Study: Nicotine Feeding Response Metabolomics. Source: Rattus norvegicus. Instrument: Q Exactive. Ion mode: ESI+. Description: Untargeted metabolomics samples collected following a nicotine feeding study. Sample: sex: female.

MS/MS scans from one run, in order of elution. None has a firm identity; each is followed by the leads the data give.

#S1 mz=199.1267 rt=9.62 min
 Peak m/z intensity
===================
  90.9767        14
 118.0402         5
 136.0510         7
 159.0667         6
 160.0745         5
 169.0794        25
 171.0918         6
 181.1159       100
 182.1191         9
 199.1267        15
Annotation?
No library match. No formula scored well. Neutral losses: H2O to 181.1159.

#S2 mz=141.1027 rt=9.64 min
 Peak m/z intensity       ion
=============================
  58.0656        15 C3H8N+ (loss of C4H5NO)
  59.0609        11 C2H7N2+ (loss of C5H6O)
  60.0449        10 C2H6NO+ (loss of C5H7N)
  82.0654        34 C5H8N+ (loss of C2H5NO)
  83.0857        14 C6H11+ (loss of CH2N2O)
  98.0966         5 C6H12N+ (loss of HNCO)
  99.0918       100 C5H11N2+ (loss of C2H2O)
 100.0758         8 C5H10NO+ (loss of C2H3N)
 100.0951         6
 100.1122        30
 141.1027        27 C7H13N2O+ (precursor)
Identity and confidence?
Likely formula C7H12N2O ([M+H]+, ion C7H13N2O+).

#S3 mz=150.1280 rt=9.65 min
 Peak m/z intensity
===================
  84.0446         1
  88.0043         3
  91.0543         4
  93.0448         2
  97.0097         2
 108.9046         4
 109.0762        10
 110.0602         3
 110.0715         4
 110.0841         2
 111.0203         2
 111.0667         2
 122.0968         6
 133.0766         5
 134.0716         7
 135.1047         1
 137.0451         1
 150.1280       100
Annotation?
Ion formula probably C10H16N+.
